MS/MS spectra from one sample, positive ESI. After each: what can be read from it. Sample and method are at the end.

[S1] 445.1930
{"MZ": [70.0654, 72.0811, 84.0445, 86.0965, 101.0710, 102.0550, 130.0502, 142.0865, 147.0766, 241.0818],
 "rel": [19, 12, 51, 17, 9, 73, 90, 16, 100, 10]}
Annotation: Likely magnesium adduct ion: MgC16H36NO9Cl+. Retention time: 2.0 min.

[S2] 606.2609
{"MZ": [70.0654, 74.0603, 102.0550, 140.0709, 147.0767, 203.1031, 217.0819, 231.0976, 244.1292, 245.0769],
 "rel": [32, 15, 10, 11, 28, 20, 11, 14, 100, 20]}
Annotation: Likely formula C24H39N5O13 ([M+H]+, ion C24H40N5O13+). A better scan would help confirm this. Retention time: 2.0 min.
Annotated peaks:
- 70.0654 C4H8N+
- 74.0603 C3H8NO+
- 102.0550 C4H8NO2+
- 140.0709 C7H10NO2+
- 147.0767 C5H11N2O3+
- 203.1031 C8H15N2O4+
- 217.0819 C8H13N2O5+
- 231.0976 C9H15N2O5+
- 244.1292 C10H18N3O4+
- 245.0769 C9H13N2O6+

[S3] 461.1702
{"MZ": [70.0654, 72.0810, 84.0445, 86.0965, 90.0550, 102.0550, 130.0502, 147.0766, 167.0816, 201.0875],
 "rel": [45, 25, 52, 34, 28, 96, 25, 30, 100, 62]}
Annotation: Likely formula C18H28N4O8S ([M+H]+, ion C18H29N4O8S+). Retention time: 2.1 min.
Possible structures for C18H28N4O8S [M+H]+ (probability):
- CSCCC(NC(=O)C1CCC(=O)N1)C(=O)NC(CCC(=O)O)C(=O)NC(C)C(=O)O (in silico) 0.13
- not listed 0.87
Annotated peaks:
- 70.0654 C4H8N+
- 72.0810 C4H10N+
- 84.0445 C4H6NO+
- 86.0965 C5H12N+
- 90.0550 C3H8NO2+
- 102.0550 C4H8NO2+
- 130.0502 C5H8NO3+
- 147.0766 C5H11N2O3+
- 167.0816 C8H11N2O2+
- 201.0875 C8H13N2O4+

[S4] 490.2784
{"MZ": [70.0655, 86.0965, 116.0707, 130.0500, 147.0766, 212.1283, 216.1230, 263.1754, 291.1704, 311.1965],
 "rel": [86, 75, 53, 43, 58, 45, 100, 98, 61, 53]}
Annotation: Fragments with one fitting formula: 147.0766 C5H11N2O3+, 130.0500 C5H8NO3+, 116.0707 C5H10NO2+, 86.0965 C5H12N+, 70.0655 C4H8N+. Often a marker: 86.0965 (leucine or isoleucine immonium), 70.0655 (proline immonium); isomers are possible. Retention time: 2.1 min.

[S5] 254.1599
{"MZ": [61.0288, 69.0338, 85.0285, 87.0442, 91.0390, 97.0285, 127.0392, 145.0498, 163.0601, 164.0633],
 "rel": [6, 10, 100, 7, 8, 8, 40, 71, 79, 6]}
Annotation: Likely formula C10H20O6 ([M+NH4]+, ion C10H24NO6+). Some main peaks are unassigned, so the spectrum may be mixed. Retention time: 2.1 min.

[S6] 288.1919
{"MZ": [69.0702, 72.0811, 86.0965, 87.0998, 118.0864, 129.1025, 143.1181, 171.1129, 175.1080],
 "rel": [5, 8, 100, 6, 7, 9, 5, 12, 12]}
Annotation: Tentatively Ile-Gly-Val, CCC(C)C(N)C(=O)NCC(=O)NC(C(=O)O)C(C)C or a related isomer (C13H25N3O4, [M+H]+). Likely class: Polypeptides. Retention time: 2.1 min.
Possible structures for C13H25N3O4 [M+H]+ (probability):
- Ile-Gly-Val, CCC(C)C(N)C(=O)NCC(=O)NC(C(=O)O)C(C)C 0.57
- Leu-Gly-Val, CC(C)CC(N)C(=O)NCC(=O)NC(C(=O)O)C(C)C 0.06
- not listed 0.37
Annotated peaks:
- 69.0702 C5H9+
- 72.0811 C4H10N+
- 86.0965 C5H12N+
- 118.0864 C5H12NO2+
- 129.1025 C6H13N2O+
- 143.1181 C7H15N2O+
- 171.1129 C8H15N2O2+
- 175.1080 C7H15N2O3+

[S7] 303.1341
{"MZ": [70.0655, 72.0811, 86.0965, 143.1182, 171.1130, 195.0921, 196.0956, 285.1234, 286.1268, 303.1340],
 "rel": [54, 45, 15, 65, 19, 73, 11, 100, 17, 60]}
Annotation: Tentatively Aspergillspin B, OCC(O)C(O)CC(O)c1nccc2c1[nH]c1ccccc12 (C16H18N2O4, [M+H]+). Retention time: 2.1 min.
Possible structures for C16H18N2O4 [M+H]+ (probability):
- Aspergillspin B, OCC(O)C(O)CC(O)c1nccc2c1[nH]c1ccccc12 0.53
- not listed 0.47
Annotated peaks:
- 70.0655 C4H8N+
- 72.0811 C4H10N+
- 86.0965 C5H12N+
- 171.1130 C8H15N2O2+
- 195.0921 C13H11N2+
- 285.1234 C16H17N2O3+
- 303.1340 precursor

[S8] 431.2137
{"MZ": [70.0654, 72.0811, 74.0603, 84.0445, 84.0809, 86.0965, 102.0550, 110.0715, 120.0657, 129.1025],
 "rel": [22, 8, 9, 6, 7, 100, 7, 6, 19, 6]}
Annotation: Best ion formula, uncertain: C18H31N4O8+. Retention time: 2.1 min.
Annotated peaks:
- 70.0654 C4H8N+
- 72.0811 C4H10N+
- 74.0603 C3H8NO+
- 84.0445 C4H6NO+
- 84.0809 C5H10N+
- 86.0965 C5H12N+
- 102.0550 C4H8NO2+
- 110.0715 C5H8N3+
- 120.0657 C4H10NO3+
- 129.1025 C6H13N2O+

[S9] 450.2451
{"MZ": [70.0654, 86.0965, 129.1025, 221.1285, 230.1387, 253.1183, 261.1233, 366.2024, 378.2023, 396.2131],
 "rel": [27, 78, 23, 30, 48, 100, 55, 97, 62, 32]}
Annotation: Likely magnesium adduct ion: MgC18H39N4O5Cl+. Retention time: 2.1 min.

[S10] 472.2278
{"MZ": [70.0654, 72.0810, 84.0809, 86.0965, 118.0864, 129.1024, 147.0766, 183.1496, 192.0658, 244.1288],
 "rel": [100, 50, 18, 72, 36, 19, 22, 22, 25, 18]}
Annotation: Fragments with one fitting formula: 147.0766 C5H11N2O3+, 129.1024 C6H13N2O+, 118.0864 C5H12NO2+, 86.0965 C5H12N+, 84.0809 C5H10N+, 72.0810 C4H10N+, 70.0654 C4H8N+. Often a marker: 86.0965 (leucine or isoleucine immonium), 84.0809 (lysine or pipecolate immonium), 70.0654 (proline immonium); isomers are possible. Retention time: 2.1 min.

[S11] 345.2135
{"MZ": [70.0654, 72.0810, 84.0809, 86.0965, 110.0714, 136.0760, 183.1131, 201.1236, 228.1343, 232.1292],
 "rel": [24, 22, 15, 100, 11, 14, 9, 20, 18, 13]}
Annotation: Likely formula C15H28N4O5 ([M+H]+, ion C15H29N4O5+). Retention time: 2.1 min.
Possible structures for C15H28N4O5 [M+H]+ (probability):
- Val-Asn-Ile, CCC(C)C(NC(=O)C(CC(N)=O)NC(=O)C(N)C(C)C)C(=O)O 0.19
- Val-Asn-Leu, CC(C)CC(NC(=O)C(CC(N)=O)NC(=O)C(N)C(C)C)C(=O)O 0.05
- not listed 0.76
Annotated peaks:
- 70.0654 C4H8N+
- 72.0810 C4H10N+
- 84.0809 C5H10N+
- 86.0965 C5H12N+
- 110.0714 C5H8N3+
- 136.0760 C8H10NO+
- 183.1131 C9H15N2O2+
- 201.1236 C9H17N2O3+
- 228.1343 C10H18N3O3+
- 232.1292 C9H18N3O4+

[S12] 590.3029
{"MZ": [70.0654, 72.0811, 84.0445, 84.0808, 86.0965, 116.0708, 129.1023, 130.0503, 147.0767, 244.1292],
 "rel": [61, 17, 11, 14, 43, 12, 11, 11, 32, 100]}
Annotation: Likely formula C25H43N5O11 ([M+H]+, ion C25H44N5O11+). Retention time: 2.1 min.
Annotated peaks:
- 70.0654 C4H8N+
- 72.0811 C4H10N+
- 84.0445 C4H6NO+
- 84.0808 C5H10N+
- 86.0965 C5H12N+
- 116.0708 C5H10NO2+
- 129.1023 C6H13N2O+
- 130.0503 C5H8NO3+
- 147.0767 C5H11N2O3+
- 244.1292 C10H18N3O4+

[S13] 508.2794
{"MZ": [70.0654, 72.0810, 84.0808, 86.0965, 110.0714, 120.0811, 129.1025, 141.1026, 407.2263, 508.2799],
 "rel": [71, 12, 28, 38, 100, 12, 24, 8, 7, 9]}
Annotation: Fragments with one fitting formula: 141.1026 C7H13N2O+, 129.1025 C6H13N2O+, 120.0811 C8H10N+, 110.0714 C5H8N3+, 86.0965 C5H12N+, 84.0808 C5H10N+, 72.0810 C4H10N+, 70.0654 C4H8N+. Often a marker: 110.0714 (histidine immonium), 86.0965 (leucine or isoleucine immonium), 84.0808 (lysine or pipecolate immonium); isomers are possible. Retention time: 2.1 min.

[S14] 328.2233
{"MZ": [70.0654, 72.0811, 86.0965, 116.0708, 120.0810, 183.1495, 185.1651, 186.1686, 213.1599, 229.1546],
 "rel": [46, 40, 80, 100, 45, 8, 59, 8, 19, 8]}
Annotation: Tentatively Leu-Val-Pro, CC(C)CC(N)C(=O)NC(C(=O)N1CCCC1C(=O)O)C(C)C or a related isomer (C16H29N3O4, [M+H]+). Likely class: Carboxylic acids and derivatives. Retention time: 2.2 min.
Possible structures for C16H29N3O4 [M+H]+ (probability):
- Ile-Val-Pro, CCC(C)C(N)C(=O)NC(C(=O)N1CCCC1C(=O)O)C(C)C 0.10
- Val-Ile-Pro, CCC(C)C(NC(=O)C(N)C(C)C)C(=O)N1CCCC1C(=O)O 0.08
- Leu-Val-Pro, CC(C)CC(N)C(=O)NC(C(=O)N1CCCC1C(=O)O)C(C)C 0.06
- Val-Leu-Pro, CC(C)CC(NC(=O)C(N)C(C)C)C(=O)N1CCCC1C(=O)O 0.04
- not listed 0.72
Annotated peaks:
- 70.0654 C4H8N+
- 72.0811 C4H10N+
- 86.0965 C5H12N+
- 116.0708 C5H10NO2+
- 120.0810 C8H10N+
- 183.1495 C10H19N2O+
- 185.1651 C10H21N2O+
- 213.1599 C11H21N2O2+
- 229.1546 C11H21N2O3+

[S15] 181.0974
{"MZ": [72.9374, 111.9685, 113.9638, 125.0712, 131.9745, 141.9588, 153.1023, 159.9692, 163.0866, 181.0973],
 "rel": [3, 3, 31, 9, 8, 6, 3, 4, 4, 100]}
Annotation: Ion formula C9H13N2O2+; adduct and structure open. Possibly formed in the source. Retention time: 2.2 min.

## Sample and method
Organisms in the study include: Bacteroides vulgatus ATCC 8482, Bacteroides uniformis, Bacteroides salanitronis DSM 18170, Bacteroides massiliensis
Mass spectrometer: Q Exactive
Study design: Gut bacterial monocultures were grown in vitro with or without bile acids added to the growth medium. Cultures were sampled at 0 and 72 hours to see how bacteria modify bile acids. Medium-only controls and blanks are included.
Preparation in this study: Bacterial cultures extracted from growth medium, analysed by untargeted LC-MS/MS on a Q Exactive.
Material: bacterial culture
Treatment: no bile acids (control)
Strain: Lactobacillus johnsonii
Time: 0 h
Project: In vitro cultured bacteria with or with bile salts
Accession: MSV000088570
